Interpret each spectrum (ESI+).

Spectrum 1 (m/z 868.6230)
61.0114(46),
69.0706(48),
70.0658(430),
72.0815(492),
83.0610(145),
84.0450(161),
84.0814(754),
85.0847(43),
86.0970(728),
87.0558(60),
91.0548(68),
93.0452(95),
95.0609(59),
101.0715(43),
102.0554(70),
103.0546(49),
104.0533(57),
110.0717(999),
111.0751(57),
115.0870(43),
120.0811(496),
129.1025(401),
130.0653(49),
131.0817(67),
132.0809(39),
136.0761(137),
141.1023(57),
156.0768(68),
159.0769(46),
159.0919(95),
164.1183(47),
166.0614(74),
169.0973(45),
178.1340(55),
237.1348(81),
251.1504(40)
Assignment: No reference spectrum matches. Formula: undetermined. Small ions: 159.0919 C10H11N2+, 156.0768 C6H10N3O2+, 136.0761 C8H10NO+, 131.0817 C5H11N2O2+, 120.0811 C8H10N+, 110.0717 C5H8N3+, 102.0554 C4H8NO2+, 95.0609 C5H7N2+, 93.0452 C5H5N2+, 91.0548 C7H7+, 87.0558 C3H7N2O+, 86.0970 C5H12N+, 84.0814 C5H10N+, 84.0450 C4H6NO+, 83.0610 C4H7N2+, 72.0815 C4H10N+, 70.0658 C4H8N+. Elutes at 149 s.

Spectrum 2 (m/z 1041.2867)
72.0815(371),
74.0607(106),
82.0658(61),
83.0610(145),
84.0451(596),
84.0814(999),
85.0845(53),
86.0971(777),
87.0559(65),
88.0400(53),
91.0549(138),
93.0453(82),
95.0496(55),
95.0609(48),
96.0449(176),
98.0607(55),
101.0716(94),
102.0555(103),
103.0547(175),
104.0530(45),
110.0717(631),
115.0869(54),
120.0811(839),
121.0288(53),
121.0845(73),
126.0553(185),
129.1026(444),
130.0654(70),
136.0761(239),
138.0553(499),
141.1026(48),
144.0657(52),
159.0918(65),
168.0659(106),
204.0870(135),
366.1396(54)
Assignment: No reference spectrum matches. Formula: undetermined. Small ions: 159.0918 C10H11N2+, 144.0657 C6H10NO3+, 136.0761 C8H10NO+, 130.0654 C9H8N+, 126.0553 C6H8NO2+, 120.0811 C8H10N+, 115.0869 C5H11N2O+, 110.0717 C5H8N3+, 103.0547 C8H7+, 102.0555 C4H8NO2+, 101.0716 C4H9N2O+, 98.0607 C5H8NO+, 96.0449 C5H6NO+, 95.0496 C6H7O+, 93.0453 C5H5N2+, 91.0549 C7H7+, 88.0400 C3H6NO2+, 87.0559 C3H7N2O+, 86.0971 C5H12N+, 84.0814 C5H10N+, 84.0451 C4H6NO+, 83.0610 C4H7N2+, 82.0658 C5H8N+, 74.0607 C3H8NO+, 72.0815 C4H10N+. Elutes at 154 s.

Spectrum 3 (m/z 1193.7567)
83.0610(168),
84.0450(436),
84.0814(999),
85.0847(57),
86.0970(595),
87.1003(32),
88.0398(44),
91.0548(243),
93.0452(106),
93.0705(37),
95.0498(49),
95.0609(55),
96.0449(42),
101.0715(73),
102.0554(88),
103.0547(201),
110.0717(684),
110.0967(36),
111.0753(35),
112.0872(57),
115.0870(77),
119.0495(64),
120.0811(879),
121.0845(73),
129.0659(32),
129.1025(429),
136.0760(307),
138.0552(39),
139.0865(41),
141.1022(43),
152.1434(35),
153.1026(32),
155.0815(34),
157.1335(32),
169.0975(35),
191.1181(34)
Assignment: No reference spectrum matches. Formula: undetermined. Small ions: 120.0811 C8H10N+, 115.0870 C5H11N2O+, 112.0872 C5H10N3+, 110.0717 C5H8N3+, 103.0547 C8H7+, 102.0554 C4H8NO2+, 101.0715 C4H9N2O+, 95.0609 C5H7N2+, 93.0452 C5H5N2+, 91.0548 C7H7+, 86.0970 C5H12N+, 84.0814 C5H10N+, 84.0450 C4H6NO+, 83.0610 C4H7N2+. Elutes at 150 s.

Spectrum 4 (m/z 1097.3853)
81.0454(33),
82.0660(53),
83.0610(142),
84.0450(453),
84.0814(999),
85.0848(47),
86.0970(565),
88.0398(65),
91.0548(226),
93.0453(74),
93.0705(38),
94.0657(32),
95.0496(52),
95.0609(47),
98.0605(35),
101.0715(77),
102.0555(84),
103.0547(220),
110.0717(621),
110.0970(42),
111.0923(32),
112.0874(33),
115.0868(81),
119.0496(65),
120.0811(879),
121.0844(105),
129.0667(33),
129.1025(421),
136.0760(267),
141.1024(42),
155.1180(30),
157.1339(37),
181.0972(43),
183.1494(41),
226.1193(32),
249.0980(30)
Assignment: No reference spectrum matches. Formula: undetermined. Small ions: 120.0811 C8H10N+, 115.0868 C5H11N2O+, 110.0717 C5H8N3+, 103.0547 C8H7+, 102.0555 C4H8NO2+, 101.0715 C4H9N2O+, 95.0496 C6H7O+, 93.0453 C5H5N2+, 91.0548 C7H7+, 88.0398 C3H6NO2+, 86.0970 C5H12N+, 84.0814 C5H10N+, 84.0450 C4H6NO+, 83.0610 C4H7N2+, 82.0660 C5H8N+. Elutes at 146 s.

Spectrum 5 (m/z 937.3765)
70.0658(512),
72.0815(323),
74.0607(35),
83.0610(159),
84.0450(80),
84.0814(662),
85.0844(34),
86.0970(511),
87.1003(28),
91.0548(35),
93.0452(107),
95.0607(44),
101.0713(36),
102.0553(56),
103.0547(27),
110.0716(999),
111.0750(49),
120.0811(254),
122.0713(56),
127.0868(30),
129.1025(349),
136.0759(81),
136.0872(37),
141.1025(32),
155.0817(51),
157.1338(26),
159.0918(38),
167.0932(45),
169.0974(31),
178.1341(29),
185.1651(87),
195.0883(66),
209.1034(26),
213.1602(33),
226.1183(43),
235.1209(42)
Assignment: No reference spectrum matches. Formula: undetermined. Small ions: 122.0713 C6H8N3+, 120.0811 C8H10N+, 110.0716 C5H8N3+, 102.0553 C4H8NO2+, 93.0452 C5H5N2+, 86.0970 C5H12N+, 84.0814 C5H10N+, 84.0450 C4H6NO+, 83.0610 C4H7N2+, 72.0815 C4H10N+, 70.0658 C4H8N+. Elutes at 146 s.

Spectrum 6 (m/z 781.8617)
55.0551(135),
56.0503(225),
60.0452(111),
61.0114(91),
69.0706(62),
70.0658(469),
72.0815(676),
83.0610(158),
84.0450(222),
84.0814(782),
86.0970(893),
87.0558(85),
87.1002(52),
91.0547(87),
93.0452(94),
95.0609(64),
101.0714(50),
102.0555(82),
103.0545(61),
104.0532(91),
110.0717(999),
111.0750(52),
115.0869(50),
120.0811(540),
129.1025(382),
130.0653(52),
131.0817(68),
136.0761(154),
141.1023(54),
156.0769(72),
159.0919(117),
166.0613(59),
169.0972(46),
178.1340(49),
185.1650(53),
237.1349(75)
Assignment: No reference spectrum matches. Formula: undetermined. Small ions: 159.0919 C10H11N2+, 156.0769 C6H10N3O2+, 136.0761 C8H10NO+, 131.0817 C5H11N2O2+, 130.0653 C9H8N+, 120.0811 C8H10N+, 110.0717 C5H8N3+, 103.0545 C8H7+, 102.0555 C4H8NO2+, 101.0714 C4H9N2O+, 95.0609 C5H7N2+, 93.0452 C5H5N2+, 91.0547 C7H7+, 87.0558 C3H7N2O+, 86.0970 C5H12N+, 84.0814 C5H10N+, 84.0450 C4H6NO+, 83.0610 C4H7N2+, 72.0815 C4H10N+, 70.0658 C4H8N+, 69.0706 C5H9+, 60.0452 C2H6NO+, 56.0503 C3H6N+, 55.0551 C4H7+. Elutes at 149 s.

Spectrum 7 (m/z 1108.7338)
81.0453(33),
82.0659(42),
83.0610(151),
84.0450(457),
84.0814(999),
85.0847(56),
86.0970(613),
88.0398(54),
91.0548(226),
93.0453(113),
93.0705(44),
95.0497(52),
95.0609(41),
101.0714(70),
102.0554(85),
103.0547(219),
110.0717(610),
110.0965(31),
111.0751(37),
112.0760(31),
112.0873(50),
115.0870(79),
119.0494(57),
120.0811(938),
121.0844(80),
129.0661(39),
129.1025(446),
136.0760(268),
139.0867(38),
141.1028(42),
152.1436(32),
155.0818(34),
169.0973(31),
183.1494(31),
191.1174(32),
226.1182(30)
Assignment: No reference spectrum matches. Formula: undetermined. Small ions: 120.0811 C8H10N+, 115.0870 C5H11N2O+, 112.0873 C5H10N3+, 110.0717 C5H8N3+, 103.0547 C8H7+, 102.0554 C4H8NO2+, 101.0714 C4H9N2O+, 95.0497 C6H7O+, 93.0453 C5H5N2+, 91.0548 C7H7+, 88.0398 C3H6NO2+, 86.0970 C5H12N+, 84.0814 C5H10N+, 84.0450 C4H6NO+, 83.0610 C4H7N2+. Elutes at 147 s.

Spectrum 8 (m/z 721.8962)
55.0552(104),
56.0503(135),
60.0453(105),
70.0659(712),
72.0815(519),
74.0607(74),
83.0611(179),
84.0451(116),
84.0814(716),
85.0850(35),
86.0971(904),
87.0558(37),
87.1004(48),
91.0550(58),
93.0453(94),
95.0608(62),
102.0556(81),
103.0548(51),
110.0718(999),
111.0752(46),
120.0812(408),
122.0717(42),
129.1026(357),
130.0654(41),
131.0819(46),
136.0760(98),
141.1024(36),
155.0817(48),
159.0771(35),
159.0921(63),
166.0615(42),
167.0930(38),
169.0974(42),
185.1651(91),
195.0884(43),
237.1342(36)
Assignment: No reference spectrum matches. Formula: undetermined. Small ions: 159.0921 C10H11N2+, 129.1026 C6H13N2O+, 120.0812 C8H10N+, 110.0718 C5H8N3+, 103.0548 C8H7+, 102.0556 C4H8NO2+, 95.0608 C5H7N2+, 93.0453 C5H5N2+, 91.0550 C7H7+, 86.0971 C5H12N+, 84.0814 C5H10N+, 84.0451 C4H6NO+, 83.0611 C4H7N2+, 74.0607 C3H8NO+, 72.0815 C4H10N+, 70.0659 C4H8N+, 60.0453 C2H6NO+, 56.0503 C3H6N+, 55.0552 C4H7+. Elutes at 151 s.

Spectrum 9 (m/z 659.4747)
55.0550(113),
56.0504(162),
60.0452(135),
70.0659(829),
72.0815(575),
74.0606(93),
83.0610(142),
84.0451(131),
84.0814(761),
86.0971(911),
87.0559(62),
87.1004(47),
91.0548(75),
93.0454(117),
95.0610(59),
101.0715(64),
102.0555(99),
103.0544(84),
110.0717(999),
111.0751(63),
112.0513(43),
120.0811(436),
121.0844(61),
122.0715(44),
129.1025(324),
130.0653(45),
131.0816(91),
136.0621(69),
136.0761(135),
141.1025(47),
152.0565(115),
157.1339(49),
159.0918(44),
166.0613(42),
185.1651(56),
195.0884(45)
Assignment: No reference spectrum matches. Formula: undetermined. Small ions: 136.0761 C8H10NO+, 131.0816 C5H11N2O2+, 120.0811 C8H10N+, 110.0717 C5H8N3+, 103.0544 C8H7+, 102.0555 C4H8NO2+, 101.0715 C4H9N2O+, 95.0610 C5H7N2+, 93.0454 C5H5N2+, 91.0548 C7H7+, 87.0559 C3H7N2O+, 86.0971 C5H12N+, 84.0814 C5H10N+, 84.0451 C4H6NO+, 83.0610 C4H7N2+, 74.0606 C3H8NO+, 72.0815 C4H10N+, 70.0659 C4H8N+, 60.0452 C2H6NO+, 56.0504 C3H6N+, 55.0550 C4H7+. Elutes at 151 s.

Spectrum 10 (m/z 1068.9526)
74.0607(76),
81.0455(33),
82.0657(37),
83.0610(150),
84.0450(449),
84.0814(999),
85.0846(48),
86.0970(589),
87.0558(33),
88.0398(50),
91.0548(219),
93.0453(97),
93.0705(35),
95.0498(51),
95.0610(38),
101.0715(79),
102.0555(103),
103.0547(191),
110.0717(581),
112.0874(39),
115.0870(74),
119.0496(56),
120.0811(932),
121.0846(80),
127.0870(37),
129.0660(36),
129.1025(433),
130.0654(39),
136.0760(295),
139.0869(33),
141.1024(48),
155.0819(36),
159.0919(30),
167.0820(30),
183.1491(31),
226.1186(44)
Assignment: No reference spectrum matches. Formula: undetermined. Small ions: 120.0811 C8H10N+, 115.0870 C5H11N2O+, 110.0717 C5H8N3+, 103.0547 C8H7+, 102.0555 C4H8NO2+, 101.0715 C4H9N2O+, 95.0498 C6H7O+, 93.0453 C5H5N2+, 91.0548 C7H7+, 86.0970 C5H12N+, 84.0814 C5H10N+, 84.0450 C4H6NO+, 83.0610 C4H7N2+, 74.0607 C3H8NO+. Elutes at 147 s.

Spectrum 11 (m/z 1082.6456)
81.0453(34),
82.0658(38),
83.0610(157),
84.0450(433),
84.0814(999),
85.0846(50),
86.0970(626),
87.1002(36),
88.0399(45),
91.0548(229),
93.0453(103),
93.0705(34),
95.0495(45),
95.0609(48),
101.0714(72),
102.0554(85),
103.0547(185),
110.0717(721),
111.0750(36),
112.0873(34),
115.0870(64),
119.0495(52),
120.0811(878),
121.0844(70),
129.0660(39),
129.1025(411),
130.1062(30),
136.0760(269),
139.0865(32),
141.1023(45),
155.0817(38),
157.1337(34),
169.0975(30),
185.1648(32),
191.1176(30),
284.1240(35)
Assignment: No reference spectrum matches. Formula: undetermined. Small ions: 120.0811 C8H10N+, 115.0870 C5H11N2O+, 110.0717 C5H8N3+, 103.0547 C8H7+, 102.0554 C4H8NO2+, 101.0714 C4H9N2O+, 93.0453 C5H5N2+, 91.0548 C7H7+, 86.0970 C5H12N+, 84.0814 C5H10N+, 84.0450 C4H6NO+, 83.0610 C4H7N2+. Elutes at 147 s.

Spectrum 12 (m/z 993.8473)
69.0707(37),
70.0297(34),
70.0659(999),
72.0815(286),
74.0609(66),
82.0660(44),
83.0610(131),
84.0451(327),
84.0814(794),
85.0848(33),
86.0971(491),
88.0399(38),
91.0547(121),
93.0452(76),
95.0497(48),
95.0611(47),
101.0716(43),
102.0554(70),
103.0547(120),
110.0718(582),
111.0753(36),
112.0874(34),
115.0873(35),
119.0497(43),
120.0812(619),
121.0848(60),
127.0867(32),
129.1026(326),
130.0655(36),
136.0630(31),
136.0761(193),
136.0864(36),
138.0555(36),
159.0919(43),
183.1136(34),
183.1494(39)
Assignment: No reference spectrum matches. Formula: undetermined. Small ions: 136.0761 C8H10NO+, 129.1026 C6H13N2O+, 120.0812 C8H10N+, 110.0718 C5H8N3+, 103.0547 C8H7+, 102.0554 C4H8NO2+, 93.0452 C5H5N2+, 91.0547 C7H7+, 86.0971 C5H12N+, 84.0814 C5H10N+, 84.0451 C4H6NO+, 83.0610 C4H7N2+, 74.0609 C3H8NO+, 72.0815 C4H10N+, 70.0659 C4H8N+. Elutes at 148 s.

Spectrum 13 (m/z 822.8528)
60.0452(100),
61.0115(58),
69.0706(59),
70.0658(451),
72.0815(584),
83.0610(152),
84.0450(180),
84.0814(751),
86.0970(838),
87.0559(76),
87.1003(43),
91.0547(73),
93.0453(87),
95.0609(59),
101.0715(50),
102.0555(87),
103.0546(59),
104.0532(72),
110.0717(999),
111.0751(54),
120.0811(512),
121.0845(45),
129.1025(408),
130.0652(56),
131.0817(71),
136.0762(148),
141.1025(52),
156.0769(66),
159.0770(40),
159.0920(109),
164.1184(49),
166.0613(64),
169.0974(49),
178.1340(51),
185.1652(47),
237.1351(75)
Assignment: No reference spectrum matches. Formula: undetermined. Small ions: 159.0920 C10H11N2+, 156.0769 C6H10N3O2+, 136.0762 C8H10NO+, 131.0817 C5H11N2O2+, 130.0652 C9H8N+, 120.0811 C8H10N+, 110.0717 C5H8N3+, 103.0546 C8H7+, 102.0555 C4H8NO2+, 95.0609 C5H7N2+, 93.0453 C5H5N2+, 91.0547 C7H7+, 87.0559 C3H7N2O+, 86.0970 C5H12N+, 84.0814 C5H10N+, 84.0450 C4H6NO+, 83.0610 C4H7N2+, 72.0815 C4H10N+, 70.0658 C4H8N+, 69.0706 C5H9+, 60.0452 C2H6NO+. Elutes at 150 s.

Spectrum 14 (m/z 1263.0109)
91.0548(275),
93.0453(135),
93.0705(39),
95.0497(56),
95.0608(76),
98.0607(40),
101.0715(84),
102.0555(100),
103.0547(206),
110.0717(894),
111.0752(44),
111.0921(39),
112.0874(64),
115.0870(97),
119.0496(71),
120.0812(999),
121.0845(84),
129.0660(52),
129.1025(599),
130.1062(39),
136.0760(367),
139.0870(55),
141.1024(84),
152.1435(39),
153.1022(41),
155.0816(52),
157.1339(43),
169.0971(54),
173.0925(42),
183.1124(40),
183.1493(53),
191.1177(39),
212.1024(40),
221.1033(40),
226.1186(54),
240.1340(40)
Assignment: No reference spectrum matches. Formula: undetermined. Small ions: 129.0660 C5H9N2O2+, 120.0812 C8H10N+, 115.0870 C5H11N2O+, 112.0874 C5H10N3+, 110.0717 C5H8N3+, 103.0547 C8H7+, 102.0555 C4H8NO2+, 101.0715 C4H9N2O+, 95.0608 C5H7N2+, 95.0497 C6H7O+, 93.0453 C5H5N2+, 91.0548 C7H7+. Elutes at 148 s.

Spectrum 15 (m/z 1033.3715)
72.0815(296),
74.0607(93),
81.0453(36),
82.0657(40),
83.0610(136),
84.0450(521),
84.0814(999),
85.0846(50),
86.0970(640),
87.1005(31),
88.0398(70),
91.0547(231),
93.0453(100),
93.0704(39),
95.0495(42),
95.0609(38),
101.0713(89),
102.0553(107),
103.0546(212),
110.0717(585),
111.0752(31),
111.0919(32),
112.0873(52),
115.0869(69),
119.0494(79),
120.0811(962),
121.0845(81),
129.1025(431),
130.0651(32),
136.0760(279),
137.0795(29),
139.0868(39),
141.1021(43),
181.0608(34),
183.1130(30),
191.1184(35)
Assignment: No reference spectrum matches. Formula: undetermined. Small ions: 120.0811 C8H10N+, 115.0869 C5H11N2O+, 112.0873 C5H10N3+, 110.0717 C5H8N3+, 103.0546 C8H7+, 102.0553 C4H8NO2+, 101.0713 C4H9N2O+, 93.0453 C5H5N2+, 91.0547 C7H7+, 88.0398 C3H6NO2+, 86.0970 C5H12N+, 84.0814 C5H10N+, 84.0450 C4H6NO+, 83.0610 C4H7N2+, 74.0607 C3H8NO+, 72.0815 C4H10N+. Elutes at 146 s.

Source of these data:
Organism or sample type: Mus musculus
Acquired on: Q Exactive Plus
Sample: latitude and longitude as deposited: 35.19 N, 97.44 W; method: C8 reverse phase, positive polarity, ddMS2, Q Exactive Plus; extract: methanol-water then dichloromethane-methanol; health: influenza; treatment: influenza A virus infection; material: plasma
Dataset: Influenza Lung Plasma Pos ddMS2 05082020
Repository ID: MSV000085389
